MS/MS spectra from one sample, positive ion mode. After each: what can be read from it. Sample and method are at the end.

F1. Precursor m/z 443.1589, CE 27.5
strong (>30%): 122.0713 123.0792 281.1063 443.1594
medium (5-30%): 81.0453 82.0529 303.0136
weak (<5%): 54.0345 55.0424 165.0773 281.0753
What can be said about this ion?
Best ion formula, uncertain: C18H27N4O7S+. Estimated probability 0.67.
Annotated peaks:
443.1594 = C18H27N4O7S+ (precursor)
281.1063 = C12H17N4O2S+
123.0792 = C6H9N3+•
122.0713 = C6H8N3+
81.0453 = C4H5N2+
Chance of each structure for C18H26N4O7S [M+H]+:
Cc1ncc(Cn2c(C)c(CCOC3OC(CO)C(O)C(O)C3O)sc2=O)c(N)n1 (in silico): 17%
something else: 83%

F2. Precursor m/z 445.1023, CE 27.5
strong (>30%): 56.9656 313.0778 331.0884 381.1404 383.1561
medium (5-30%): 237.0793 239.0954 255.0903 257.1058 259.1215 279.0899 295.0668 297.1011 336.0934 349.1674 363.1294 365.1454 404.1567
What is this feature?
Neutral losses: SO3 to 365.1454. Formula candidates: C16H21N4O9S+ 0.14. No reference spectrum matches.

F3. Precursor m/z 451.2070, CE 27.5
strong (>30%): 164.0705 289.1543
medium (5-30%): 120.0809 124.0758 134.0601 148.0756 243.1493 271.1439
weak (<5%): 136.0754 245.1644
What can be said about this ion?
Best ion formula, uncertain: C22H31N2O8+. Estimated probability 0.81.
Annotated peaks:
289.1543 = C16H21N2O3+
271.1439 = C16H19N2O2+
243.1493 = C15H19N2O+
164.0705 = C9H10NO2+
148.0756 = C9H10NO+
134.0601 = C8H8NO+
124.0758 = C7H10NO+
120.0809 = C8H10N+

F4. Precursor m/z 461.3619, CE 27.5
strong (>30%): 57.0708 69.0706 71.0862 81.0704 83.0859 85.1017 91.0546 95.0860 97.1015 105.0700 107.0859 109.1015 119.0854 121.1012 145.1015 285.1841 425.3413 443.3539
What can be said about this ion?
The ion is C29H49O4+. Class: Steroids and steroid derivatives. Estimated probability 1.00.
Annotated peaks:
425.3413 = C29H45O2+ (2 H2O lost)
145.1015 = C11H13+
121.1012 = C9H13+
119.0854 = C9H11+
109.1015 = C8H13+
107.0859 = C8H11+
105.0700 = C8H9+
97.1015 = C7H13+
95.0860 = C7H11+
91.0546 = C7H7+
85.1017 = C6H13+
83.0859 = C6H11+
81.0704 = C6H9+
71.0862 = C5H11+
69.0706 = C5H9+
57.0708 = C4H9+

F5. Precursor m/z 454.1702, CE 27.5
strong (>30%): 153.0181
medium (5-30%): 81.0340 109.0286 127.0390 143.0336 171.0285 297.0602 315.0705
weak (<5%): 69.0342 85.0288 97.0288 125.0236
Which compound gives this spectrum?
Tentatively Phenethyl 6-galloylglucoside, O=C(OCC1OC(OCCc2ccccc2)C(O)C(O)C1O)c1cc(O)c(O)c(O)c1 or a related isomer (C21H24O10, [M+NH4]+). Estimated probability 0.52.
Annotated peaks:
315.0705 = C13H15O9+
297.0602 = C13H13O8+
171.0285 = C7H7O5+
153.0181 = C7H5O4+
143.0336 = C6H7O4+
127.0390 = C6H7O3+
109.0286 = C6H5O2+
97.0288 = C5H5O2+
85.0288 = C4H5O2+
81.0340 = C5H5O+
Chance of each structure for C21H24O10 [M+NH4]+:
Phenethyl 6-galloylglucoside, O=C(OCC1OC(OCCc2ccccc2)C(O)C(O)C1O)c1cc(O)c(O)c(O)c1: 52%
something else: 48%

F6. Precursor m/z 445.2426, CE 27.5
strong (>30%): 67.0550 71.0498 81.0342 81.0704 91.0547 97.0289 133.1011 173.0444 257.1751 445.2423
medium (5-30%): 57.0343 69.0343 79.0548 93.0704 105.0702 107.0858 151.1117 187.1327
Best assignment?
Small ions: 173.0444 C7H9O5+, 151.1117 C10H15O+, 133.1011 C10H13+, 107.0858 C8H11+, 105.0702 C8H9+, 97.0289 C5H5O2+, 93.0704 C7H9+, 91.0547 C7H7+, 81.0704 C6H9+, 79.0548 C6H7+. Formula: undetermined. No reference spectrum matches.

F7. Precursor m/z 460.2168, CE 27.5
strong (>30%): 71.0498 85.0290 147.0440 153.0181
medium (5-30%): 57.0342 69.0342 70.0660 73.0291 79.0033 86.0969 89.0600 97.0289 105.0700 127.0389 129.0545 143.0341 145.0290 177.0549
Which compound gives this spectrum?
Tentatively Lusitanicoside, C=CCc1ccc(OC2OC(COC3OC(C)C(O)C(O)C3O)C(O)C(O)C2O)cc1 or a related isomer (C21H30O10, [M+NH4]+). Estimated probability 0.68.
Annotated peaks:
177.0549 = C10H9O3+
153.0181 = C7H5O4+
147.0440 = C9H7O2+
145.0290 = C9H5O2+
143.0341 = C6H7O4+
129.0545 = C6H9O3+
127.0389 = C6H7O3+
105.0700 = C8H9+
97.0289 = C5H5O2+
89.0600 = C4H9O2+
85.0290 = C4H5O2+
79.0033 = CH3O4+
73.0291 = C3H5O2+
71.0498 = C4H7O+
69.0342 = C4H5O+
57.0342 = C3H5O+
Chance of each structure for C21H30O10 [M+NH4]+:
Lusitanicoside, C=CCc1ccc(OC2OC(COC3OC(C)C(O)C(O)C3O)C(O)C(O)C2O)cc1: 25%
something else: 75%

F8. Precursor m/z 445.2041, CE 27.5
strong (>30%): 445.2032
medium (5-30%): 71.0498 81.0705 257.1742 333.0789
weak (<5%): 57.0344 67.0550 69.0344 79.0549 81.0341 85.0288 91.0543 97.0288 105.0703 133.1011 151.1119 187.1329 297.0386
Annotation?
Small ions: 151.1119 C10H15O+, 133.1011 C10H13+, 105.0703 C8H9+, 97.0288 C5H5O2+, 91.0543 C7H7+, 85.0288 C4H5O2+. Formula: undetermined. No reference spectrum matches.

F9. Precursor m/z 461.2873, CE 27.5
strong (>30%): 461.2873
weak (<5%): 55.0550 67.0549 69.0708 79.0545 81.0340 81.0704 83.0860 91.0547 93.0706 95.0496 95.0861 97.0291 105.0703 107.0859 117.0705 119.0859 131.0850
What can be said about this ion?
Small ions: 131.0850 C10H11+, 119.0859 C9H11+, 107.0859 C8H11+, 105.0703 C8H9+, 95.0861 C7H11+, 95.0496 C6H7O+, 91.0547 C7H7+, 83.0860 C6H11+, 81.0704 C6H9+, 81.0340 C5H5O+, 79.0545 C6H7+. Formula: undetermined. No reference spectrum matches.

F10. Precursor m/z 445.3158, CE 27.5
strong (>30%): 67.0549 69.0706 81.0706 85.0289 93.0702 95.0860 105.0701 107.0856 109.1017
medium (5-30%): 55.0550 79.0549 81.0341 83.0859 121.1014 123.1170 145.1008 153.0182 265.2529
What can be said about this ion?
Neutral losses: C6H12O6 to 265.2529. Small ions: 145.1008 C11H13+, 123.1170 C9H15+, 121.1014 C9H13+, 109.1017 C8H13+, 107.0856 C8H11+, 105.0701 C8H9+, 95.0860 C7H11+, 93.0702 C7H9+, 85.0289 C4H5O2+, 83.0859 C6H11+. Formula: undetermined. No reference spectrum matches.

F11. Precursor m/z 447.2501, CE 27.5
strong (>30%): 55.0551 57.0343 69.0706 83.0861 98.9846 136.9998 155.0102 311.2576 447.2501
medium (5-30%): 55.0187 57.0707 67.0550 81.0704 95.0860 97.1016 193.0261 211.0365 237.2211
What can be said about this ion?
Small ions: 97.1016 C7H13+, 95.0860 C7H11+, 83.0861 C6H11+, 81.0704 C6H9+. Formula candidates: C22H40O7P+ 0.39. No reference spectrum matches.

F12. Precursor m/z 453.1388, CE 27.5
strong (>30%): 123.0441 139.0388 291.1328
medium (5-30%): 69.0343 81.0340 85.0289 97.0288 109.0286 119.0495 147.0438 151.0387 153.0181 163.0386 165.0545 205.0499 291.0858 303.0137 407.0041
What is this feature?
Tentatively Catechin 7-O-glucopyranoside, OCC1OC(Oc2cc(O)c3c(c2)OC(c2ccc(O)c(O)c2)C(O)C3)C(O)C(O)C1O or a related isomer (C21H24O11, [M+H]+). Class: Flavonoids. Estimated probability 0.52.
Annotated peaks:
291.0858 = C15H15O6+
205.0499 = C11H9O4+
165.0545 = C9H9O3+
163.0386 = C9H7O3+
153.0181 = C7H5O4+
151.0387 = C8H7O3+
147.0438 = C9H7O2+
139.0388 = C7H7O3+
123.0441 = C7H7O2+
119.0495 = C8H7O+
109.0286 = C6H5O2+
97.0288 = C5H5O2+
85.0289 = C4H5O2+
81.0340 = C5H5O+
69.0343 = C4H5O+
Chance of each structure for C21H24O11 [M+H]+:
Catechin 7-O-glucopyranoside, OCC1OC(Oc2cc(O)c3c(c2)OC(c2ccc(O)c(O)c2)C(O)C3)C(O)C(O)C1O: 9%
Catechin-5-O-glucoside, OCC1OC(Oc2cc(O)cc3c2CC(O)C(c2ccc(O)c(O)c2)O3)C(O)C(O)C1O: 5%
something else: 86%

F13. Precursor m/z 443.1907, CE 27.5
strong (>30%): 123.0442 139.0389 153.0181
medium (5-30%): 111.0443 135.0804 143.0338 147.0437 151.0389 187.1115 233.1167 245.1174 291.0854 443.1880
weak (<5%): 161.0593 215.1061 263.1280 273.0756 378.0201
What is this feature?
Likely formula C21H30O10 ([M+H]+, ion C21H31O10+). Estimated probability 0.71.
Annotated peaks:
443.1880 = C21H31O10+ (precursor)
263.1280 = C15H19O4+
245.1174 = C15H17O3+
233.1167 = C14H17O3+
215.1061 = C14H15O2+
187.1115 = C13H15O+
153.0181 = C7H5O4+
151.0389 = C8H7O3+
147.0437 = C9H7O2+
143.0338 = C6H7O4+
139.0389 = C7H7O3+
135.0804 = C9H11O+
123.0442 = C7H7O2+
111.0443 = C6H7O2+

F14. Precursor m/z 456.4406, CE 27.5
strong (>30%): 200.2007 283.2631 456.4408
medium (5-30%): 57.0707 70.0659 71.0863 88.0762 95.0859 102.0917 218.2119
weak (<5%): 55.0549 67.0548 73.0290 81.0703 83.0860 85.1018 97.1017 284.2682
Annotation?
Best ion formula, uncertain: C28H58NO3+. Estimated probability 0.89.
Annotated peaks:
456.4408 = C28H58NO3+ (precursor)
283.2631 = C18H35O2+
218.2119 = C12H28NO2+
200.2007 = C12H26NO+
95.0859 = C7H11+
83.0860 = C6H11+
81.0703 = C6H9+
71.0863 = C5H11+
67.0548 = C5H7+
57.0707 = C4H9+
55.0549 = C4H7+

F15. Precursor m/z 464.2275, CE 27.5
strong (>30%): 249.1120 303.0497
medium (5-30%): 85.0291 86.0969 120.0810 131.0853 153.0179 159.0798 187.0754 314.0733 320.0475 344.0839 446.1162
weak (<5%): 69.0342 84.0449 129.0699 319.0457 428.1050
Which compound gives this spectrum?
Likely formula C24H30O8 ([M+NH4]+, ion C24H34NO8+). Estimated probability 0.73.
Annotated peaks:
249.1120 = C14H17O4+
187.0754 = C12H11O2+
159.0798 = C11H11O+
153.0179 = C7H5O4+
131.0853 = C10H11+
129.0699 = C10H9+
85.0291 = C4H5O2+

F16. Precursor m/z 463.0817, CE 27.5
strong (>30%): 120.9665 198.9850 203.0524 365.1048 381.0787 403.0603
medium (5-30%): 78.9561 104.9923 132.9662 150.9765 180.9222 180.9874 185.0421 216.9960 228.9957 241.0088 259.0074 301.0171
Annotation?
Neutral losses: C2H4O2 to 403.0603, H3PO4 to 365.1048. Formula: undetermined. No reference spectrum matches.

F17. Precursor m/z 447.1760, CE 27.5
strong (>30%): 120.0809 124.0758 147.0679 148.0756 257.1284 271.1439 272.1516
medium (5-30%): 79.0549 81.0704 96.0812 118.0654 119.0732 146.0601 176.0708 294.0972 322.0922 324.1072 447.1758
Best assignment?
Neutral losses: C6H8O6 to 271.1439. Formula candidates: C22H27N2O8+ 0.80. Top candidate: [M+H]+ of C22H26N2O8. Assuming C22H27N2O8+: assigned ions: 324.1072 C15H18NO7+, 322.0922 C15H16NO7+, 294.0972 C14H16NO6+, 271.1439 C16H19N2O2+, 257.1284 C15H17N2O2+, 176.0708 C10H10NO2+, 148.0756 C9H10NO+, 146.0601 C9H8NO+, 124.0758 C7H10NO+, 120.0809 C8H10N+, 118.0654 C8H8N+, 96.0812 C6H10N+, 81.0704 C6H9+, 79.0549 C6H7+. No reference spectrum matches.

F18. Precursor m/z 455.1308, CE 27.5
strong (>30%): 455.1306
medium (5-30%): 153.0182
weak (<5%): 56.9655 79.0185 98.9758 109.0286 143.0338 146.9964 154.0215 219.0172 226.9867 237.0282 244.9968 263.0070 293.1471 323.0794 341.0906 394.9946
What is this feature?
Small ions: 143.0338 C6H7O4+, 109.0286 C6H5O2+. Formula: undetermined. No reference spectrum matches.

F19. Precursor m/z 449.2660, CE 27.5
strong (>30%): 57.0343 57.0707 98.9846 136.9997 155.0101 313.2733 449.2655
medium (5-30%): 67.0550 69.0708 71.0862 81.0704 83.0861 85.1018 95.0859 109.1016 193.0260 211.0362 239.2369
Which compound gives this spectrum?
Small ions: 109.1016 C8H13+, 95.0859 C7H11+, 83.0861 C6H11+, 81.0704 C6H9+. Formula candidates: C22H42O7P+ 0.42. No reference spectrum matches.

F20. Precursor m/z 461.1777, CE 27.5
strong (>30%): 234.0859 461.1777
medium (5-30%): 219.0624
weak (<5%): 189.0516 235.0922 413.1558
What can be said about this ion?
Tentatively COc1cc(C(O)C(CO)Oc2c(OC)cc(CCCO)cc2OC)cc(OC)c1O (C22H30O9, [M+Na]+). Estimated probability 0.50.
Annotated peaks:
461.1777 = C22H30NaO9+ (precursor)
413.1558 = C21H26NaO7+ (CH4O2 lost)
234.0859 = C11H15NaO4+•
219.0624 = C10H12NaO4+
189.0516 = C9H10NaO3+
Chance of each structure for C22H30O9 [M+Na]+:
COc1cc(C(O)C(CO)Oc2c(OC)cc(CCCO)cc2OC)cc(OC)c1O: 50%
something else: 50%

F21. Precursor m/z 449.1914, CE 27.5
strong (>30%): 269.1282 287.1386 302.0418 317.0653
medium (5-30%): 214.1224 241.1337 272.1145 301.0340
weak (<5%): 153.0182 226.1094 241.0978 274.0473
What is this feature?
Best ion formula, uncertain: C22H29N2O8+. Estimated probability 0.57.
Annotated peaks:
317.0653 = C16H13O7+
302.0418 = C15H10O7+•
287.1386 = C16H19N2O3+
269.1282 = C16H17N2O2+
241.1337 = C15H17N2O+
214.1224 = C14H16NO+
153.0182 = C7H5O4+

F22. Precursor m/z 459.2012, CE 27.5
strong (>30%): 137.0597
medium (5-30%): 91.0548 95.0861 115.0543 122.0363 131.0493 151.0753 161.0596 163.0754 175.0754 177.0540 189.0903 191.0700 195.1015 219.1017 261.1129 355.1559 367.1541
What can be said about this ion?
Best ion formula, uncertain: C25H31O8+. Estimated probability 0.86.
Annotated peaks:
367.1541 = C22H23O5+ (C3H8O3 lost)
261.1129 = C15H17O4+
219.1017 = C13H15O3+
195.1015 = C11H15O3+
191.0700 = C11H11O3+
189.0903 = C12H13O2+
177.0540 = C10H9O3+
175.0754 = C11H11O2+
163.0754 = C10H11O2+
161.0596 = C10H9O2+
151.0753 = C9H11O2+
137.0597 = C8H9O2+
131.0493 = C9H7O+
115.0543 = C9H7+
95.0861 = C7H11+
91.0548 = C7H7+

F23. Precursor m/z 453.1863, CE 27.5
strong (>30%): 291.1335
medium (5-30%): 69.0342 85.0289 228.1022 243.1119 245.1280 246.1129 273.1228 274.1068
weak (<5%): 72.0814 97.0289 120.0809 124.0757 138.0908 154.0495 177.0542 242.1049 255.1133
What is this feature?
Best ion formula, uncertain: C21H29N2O9+. Estimated probability 0.63.
Annotated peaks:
291.1335 = C15H19N2O4+
274.1068 = C15H16NO4+
273.1228 = C15H17N2O3+
246.1129 = C14H16NO3+
245.1280 = C14H17N2O2+
243.1119 = C14H15N2O2+
228.1022 = C14H14NO2+
154.0495 = C7H8NO3+
138.0908 = C8H12NO+
97.0289 = C5H5O2+
85.0289 = C4H5O2+
72.0814 = C4H10N+
69.0342 = C4H5O+

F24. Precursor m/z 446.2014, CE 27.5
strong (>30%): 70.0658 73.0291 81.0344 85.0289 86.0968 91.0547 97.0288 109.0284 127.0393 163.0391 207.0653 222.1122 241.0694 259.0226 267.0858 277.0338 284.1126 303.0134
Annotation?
Best ion formula, uncertain: C20H32NO10+. Estimated probability 0.80.
Annotated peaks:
284.1126 = C13H18NO6+
267.0858 = C13H15O6+
222.1122 = C12H16NO3+
207.0653 = C11H11O4+
163.0391 = C9H7O3+
127.0393 = C6H7O3+
109.0284 = C6H5O2+
97.0288 = C5H5O2+
91.0547 = C7H7+
85.0289 = C4H5O2+
81.0344 = C5H5O+
73.0291 = C3H5O2+

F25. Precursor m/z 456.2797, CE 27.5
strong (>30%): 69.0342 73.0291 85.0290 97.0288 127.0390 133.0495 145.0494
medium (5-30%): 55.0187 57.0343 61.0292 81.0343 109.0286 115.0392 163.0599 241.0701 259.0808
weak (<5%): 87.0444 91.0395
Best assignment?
Tentatively CCCCCCCCOC1OC(COC2OC(C)C(O)C(O)C2O)C(O)C(O)C1O or a related isomer (C20H38O10, [M+NH4]+). Class: Fatty Acyls. Estimated probability 0.52.
Annotated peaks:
241.0701 = C11H13O6+
163.0599 = C6H11O5+
145.0494 = C6H9O4+
133.0495 = C5H9O4+
127.0390 = C6H7O3+
115.0392 = C5H7O3+
109.0286 = C6H5O2+
97.0288 = C5H5O2+
91.0395 = C3H7O3+
87.0444 = C4H7O2+
85.0290 = C4H5O2+
81.0343 = C5H5O+
73.0291 = C3H5O2+
69.0342 = C4H5O+
61.0292 = C2H5O2+
57.0343 = C3H5O+
55.0187 = C3H3O+
